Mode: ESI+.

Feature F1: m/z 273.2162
5-25% | 130.0836 [C6H12NO2+] 147.1100 [C6H15N2O2+] 180.0987 198.0890 215.0703 232.1075 243.0717 271.0624
above 25% of base peak | 84.0791 [C5H10N+] 206.1157
Assignment: Tentatively Lys-C8:0, CCCCCCCC(=O)NC(CCCCN)C(=O)O or a related isomer (C14H28N2O3, [M+H]+). Likely class: Carboxylic acids and derivatives. Retention time: 3.4 min.
Candidates for C14H28N2O3 [M+H]+, with the chance of each: Lys-C8:0, CCCCCCCC(=O)NC(CCCCN)C(=O)O: 0.19; N(6)-(Octanoyl)lysine, CCCCCCCC(=O)NCCCCC(N)C(=O)O: 0.12; CC(C)CCCCC(=O)NC(CCCCN)C(=O)O (in silico): 0.03; other: 0.66

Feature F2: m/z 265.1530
5-25% | 103.0538 [C8H7+] 107.0478 [C7H7O+] 110.0641 121.0825 165.0515 [C9H9O3+] 175.1160 180.1001 [C10H14NO2+] 191.0373 250.0518
above 25% of base peak | 120.0783
Assignment: Likely formula C14H20N2O3 ([M+H]+, ion C14H21N2O3+). Likely class: Carboxylic acids and derivatives. Retention time: 3.0 min.
Candidates for C14H20N2O3 [M+H]+, with the chance of each: 2-(butylcarbamoylamino)-3-phenylpropanoic acid, CCCCNC(=O)NC(Cc1ccccc1)C(=O)O: 0.18; Phenamide, CC(C)(N)CC(=O)NC(Cc1ccccc1)C(=O)O: 0.04; other: 0.78

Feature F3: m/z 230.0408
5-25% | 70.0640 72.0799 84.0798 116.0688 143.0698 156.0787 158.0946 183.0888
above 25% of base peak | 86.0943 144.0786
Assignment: Fragments with one fitting formula: 116.0688 C5H10NO2+, 72.0799 C4H10N+, 70.0640 C4H8N+. No formula scored well. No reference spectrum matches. Retention time: 1.6 min.

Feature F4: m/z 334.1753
5-25% | 84.0790 [C5H10N+] 101.0688 [C4H9N2O+] 110.0691 [C5H8N3+] 188.0691 204.0991 [C12H14NO2+]
above 25% of base peak | 86.0946 [C5H12N+] 120.0785 129.1002 [C6H13N2O+] 173.1267 [C8H17N2O2+] 187.1424 [C9H19N2O2+]
Assignment: Ion formula probably C14H28N3O4S+. A better scan would help confirm this. Retention time: 2.2 min.

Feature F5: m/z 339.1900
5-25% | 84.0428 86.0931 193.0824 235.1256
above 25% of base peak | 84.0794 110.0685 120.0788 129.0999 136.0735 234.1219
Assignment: Fragments with one fitting formula: 84.0794 C5H10N+. No formula scored well. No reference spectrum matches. Retention time: 1.8 min.

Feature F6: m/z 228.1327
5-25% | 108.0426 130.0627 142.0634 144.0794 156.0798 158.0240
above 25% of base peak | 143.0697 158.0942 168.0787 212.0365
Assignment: No formula scored well. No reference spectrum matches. Retention time: 1.9 min.

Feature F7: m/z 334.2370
5-25% | 101.0572 274.2162 [C18H28NO+] 292.2254 [C18H30NO2+] 334.2369 [C20H32NO3+ (precursor)]
above 25% of base peak | 119.0832 [C9H11+] 158.1159 [C8H16NO2+] 243.1473 245.1270 257.1643 302.1612
Assignment: Ion formula probably C20H32NO3+. A better scan would help confirm this. Retention time: 3.7 min.

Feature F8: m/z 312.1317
5-25% | 154.0592 [C6H8N3O2+] 155.0649 156.0082 157.0787 194.0924 245.1033 312.1336 [C17H18N3O3+ (precursor)]
above 25% of base peak | 108.0418 [C6H6NO+] 156.0751 [C6H10N3O2+] 295.1070 [C17H15N2O3+]
Assignment: Ion formula probably C17H18N3O3+. A better scan would help confirm this. Retention time: 3.6 min.

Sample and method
Species: Homo sapiens
Mass spectrometer: maXis
Material: homogenized human fecal material
Method: positive polarity, maXis Q-TOF
Project: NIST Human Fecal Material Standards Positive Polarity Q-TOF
